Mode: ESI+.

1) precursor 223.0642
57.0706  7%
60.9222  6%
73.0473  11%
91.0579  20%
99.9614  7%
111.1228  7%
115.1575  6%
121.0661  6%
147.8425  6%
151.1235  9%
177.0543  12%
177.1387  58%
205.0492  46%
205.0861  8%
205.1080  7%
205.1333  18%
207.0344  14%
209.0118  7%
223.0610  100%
Likely siloxane background ion. A better scan would help confirm this. It comes off at 2.2 min.

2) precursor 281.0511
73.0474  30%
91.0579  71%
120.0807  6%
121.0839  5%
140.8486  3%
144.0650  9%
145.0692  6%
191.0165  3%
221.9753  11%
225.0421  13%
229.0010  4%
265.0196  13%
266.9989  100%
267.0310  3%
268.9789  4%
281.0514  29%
Likely siloxane background ion. It comes off at 2.3 min.

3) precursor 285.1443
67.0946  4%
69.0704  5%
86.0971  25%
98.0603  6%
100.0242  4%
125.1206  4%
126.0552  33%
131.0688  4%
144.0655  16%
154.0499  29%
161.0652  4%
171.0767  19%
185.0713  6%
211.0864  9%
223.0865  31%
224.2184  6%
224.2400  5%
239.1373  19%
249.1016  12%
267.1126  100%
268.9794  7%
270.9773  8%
Best ion formula, uncertain: C13H21N2O5+. It comes off at 2.3 min.

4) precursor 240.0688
83.0134  21% "C4H3O2+ (C7H11NOS lost)"
94.0654  8% "C6H8N+ (C5H6O3S lost)"
103.0214  9% "C4H7OS+ (C7H7NO2 lost)"
108.0806  3%
110.0600  9% "C6H8NO+ (C5H6O2S lost)"
116.9662  5%
118.0655  7% "C8H8N+ (C3H6O3S lost)"
120.0810  55% "C8H10N+ (C3H4O3S lost)"
131.0161  30% "C5H7O2S+ (C6H7NO lost)"
146.0595  5% "C9H8NO+ (C2H6O2S lost)"
164.0706  100% "C9H10NO2+ (C2H4OS lost)"
166.0686  11% "C9H12NS+ (C2H2O3 lost)"
178.0859  6% "C10H12NO2+ (CH2OS lost)"
191.0181  3%
192.0658  15% "C10H10NO3+ (CH4S lost)"
192.9975  3%
212.0735  27% "C10H14NO2S+ (CO lost)"
224.2220  6%
240.0690  16% "C11H14NO3S+ precursor"
Best ion formula, uncertain: C11H14NO3S+. It comes off at 2.4 min.
Candidates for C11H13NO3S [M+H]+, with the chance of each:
- 10% CSCCC1C(=O)OCc2ccc(C=O)n21
- 90% not listed

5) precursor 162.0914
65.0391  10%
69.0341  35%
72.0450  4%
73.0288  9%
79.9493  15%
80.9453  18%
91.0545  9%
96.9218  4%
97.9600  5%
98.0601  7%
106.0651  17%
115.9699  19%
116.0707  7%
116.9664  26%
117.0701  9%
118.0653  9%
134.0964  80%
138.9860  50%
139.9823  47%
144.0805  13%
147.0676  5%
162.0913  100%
Composition C10H12NO+; not identified further. It comes off at 2.4 min.

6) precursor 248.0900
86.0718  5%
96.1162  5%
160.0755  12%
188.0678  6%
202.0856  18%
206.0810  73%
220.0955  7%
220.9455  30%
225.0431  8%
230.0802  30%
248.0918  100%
Mass differences fit H2O to 230.0802, C2H2O to 206.0810, CH2O2 to 202.0856. Low-mass fragments fit 86.0718 C3H8N3+. It comes off at 2.4 min.

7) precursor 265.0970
185.0708  1% "C11H9N2O+ (C5H4O lost)"
206.0838  17% "C14H10N2+•"
207.0915  4% "C14H11N2+ (C2H2O2 lost)"
219.0916  2% "C15H11N2+ (CH2O2 lost)"
235.0863  2% "C15H11N2O+ (CH2O lost)"
247.0863  13% "C16H11N2O+ (H2O lost)"
248.0936  1%
265.0968  100% "C16H13N2O2+ precursor"
[M+H]+ of C16H12N2O2, probably Perlolyrine, OCc1ccc(-c2nccc3c2[nH]c2ccccc23)o1. It comes off at 2.4 min.
Candidates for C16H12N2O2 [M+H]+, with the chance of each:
- 74% Perlolyrine, OCc1ccc(-c2nccc3c2[nH]c2ccccc23)o1
- 26% not listed

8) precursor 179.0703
59.0497  3%
69.0341  16% "C4H5O+ (C6H6O2 lost)"
79.0546  3%
105.0699  6% "C8H9+ (C2H2O3 lost)"
107.0494  4% "C7H7O+ (C3H4O2 lost)"
123.0442  100% "C7H7O2+ (C3H4O lost)"
133.0643  7% "C9H9O+ (CH2O2 lost)"
134.0728  5%
135.0805  14% "C9H11O+ (CO2 lost)"
161.0594  5% "C10H9O2+ (H2O lost)"
179.0671  13%
C10H11O3+; most likely C10H10O3 as [M+H]+. No structure assigned. It comes off at 2.6 min.

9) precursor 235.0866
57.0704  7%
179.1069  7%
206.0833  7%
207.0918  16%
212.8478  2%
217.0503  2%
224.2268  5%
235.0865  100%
Composition C15H11N2O+; not identified further. It comes off at 2.6 min.

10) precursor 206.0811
53.0716  2%
67.0052  2% "C3HNO+•"
88.0217  5%
108.0810  7% "C7H10N+ (C4H2O3 lost)"
116.0531  16%
134.0598  3% "C8H8NO+ (C3H4O2 lost)"
146.0598  5% "C9H8NO+ (C2H4O2 lost)"
150.0920  7% "C9H12NO+ (C2O2 lost)"
160.0755  9% "C10H10NO+ (CH2O2 lost)"
188.0718  4% "C11H10NO2+ (H2O lost)"
188.1066  12%
206.0815  100% "C11H12NO3+ precursor"
Best ion formula, uncertain: C11H12NO3+. It comes off at 2.6 min.

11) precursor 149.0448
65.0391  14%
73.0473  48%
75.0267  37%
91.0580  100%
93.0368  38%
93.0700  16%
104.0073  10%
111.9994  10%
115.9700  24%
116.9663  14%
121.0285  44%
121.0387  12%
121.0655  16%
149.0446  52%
No annotation. It comes off at 2.6 min.

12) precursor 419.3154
57.0706  49% "C4H9+"
71.0861  100% "C5H11+"
85.1016  49% "C6H13+"
108.0652  5%
137.0262  4%
149.0233  93% "C8H5O3+"
168.0471  5%
218.7504  8%
223.2243  6%
223.2453  7%
236.2654  4%
303.3394  5%
C26H43O4+; most likely C26H42O4 as [M+H]+. No structure assigned. It comes off at 2.6 min.
Candidates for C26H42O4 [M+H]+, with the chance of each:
- 30% Diisononyl phthalate, CC(C)CCCCCCOC(=O)c1ccccc1C(=O)OCCCCCCC(C)C
- 5% Bis(3,5,5-trimethylhexyl) phthalate, CC(CCOC(=O)c1ccccc1C(=O)OCCC(C)CC(C)(C)C)CC(C)(C)C
- 3% bis(2,4-dimethylheptyl) benzene-1,2-dicarboxylate, CCCC(C)CC(C)COC(=O)c1ccccc1C(=O)OCC(C)CC(C)CCC
- 62% not listed

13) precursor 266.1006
160.1673  3%
207.0872  15%
220.0941  4% "C10H15NNaO3+ (CH2O2 lost)"
220.1333  4%
248.0901  14% "C11H15NNaO4+ (H2O lost)"
266.1002  100% "C11H17NNaO5+ precursor"
Best ion formula, uncertain: C11H17NNaO5+. It comes off at 2.6 min.

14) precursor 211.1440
70.0658  62% "C4H8N+ (C7H11NO2 lost)"
85.0105  5%
86.0969  69% "C5H12N+ (C6H7NO2 lost)"
91.0546  22% "C7H7+ (C4H12N2O2 lost)"
93.0700  14% "C7H9+ (C4H10N2O2 lost)"
95.0497  6% "C6H7O+ (C5H12N2O lost)"
98.0605  21% "C5H8NO+ (C6H11NO lost)"
103.0546  5% "C8H7+ (C3H12N2O2 lost)"
109.0647  10% "C7H9O+ (C4H10N2O lost)"
114.0907  5% "C6H12NO+ (C5H7NO lost)"
119.0494  63% "C8H7O+ (C3H12N2O lost)"
121.0649  34% "C8H9O+ (C3H10N2O lost)"
137.0604  6% "C8H9O2+ (C3H10N2 lost)"
138.1276  8% "C9H16N+ (C2H3NO2 lost)"
147.0435  7%
149.0595  51%
165.0540  41%
183.1489  16% "C10H19N2O+ (CO lost)"
193.0495  59%
211.1442  100% "C11H19N2O2+ precursor"
C11H19N2O2+; most likely C11H18N2O2 as [M+H]+. No structure assigned. It comes off at 2.7 min.
Candidates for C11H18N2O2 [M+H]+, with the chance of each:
- 25% Cyclo(proline-leucine), CC(C)CC1NC(=O)C2CCCN2C1=O
- 75% not listed

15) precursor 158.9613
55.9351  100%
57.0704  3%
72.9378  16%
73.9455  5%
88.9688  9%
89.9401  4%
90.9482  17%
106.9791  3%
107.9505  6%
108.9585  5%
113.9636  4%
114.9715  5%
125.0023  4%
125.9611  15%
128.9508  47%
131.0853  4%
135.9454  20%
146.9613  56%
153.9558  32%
Likely inorganic or metal-containing ion. It comes off at 2.7 min.

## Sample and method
Organisms in the study include: Botrytis cinerea, Bacillus subtilis
Mass spectrometer: Q Exactive HF
Preparation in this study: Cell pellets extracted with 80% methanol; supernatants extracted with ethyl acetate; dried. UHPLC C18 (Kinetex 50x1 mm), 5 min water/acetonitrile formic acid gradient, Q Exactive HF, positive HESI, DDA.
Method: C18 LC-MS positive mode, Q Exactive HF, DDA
Project: Botrytis-Bacillus - Interaction
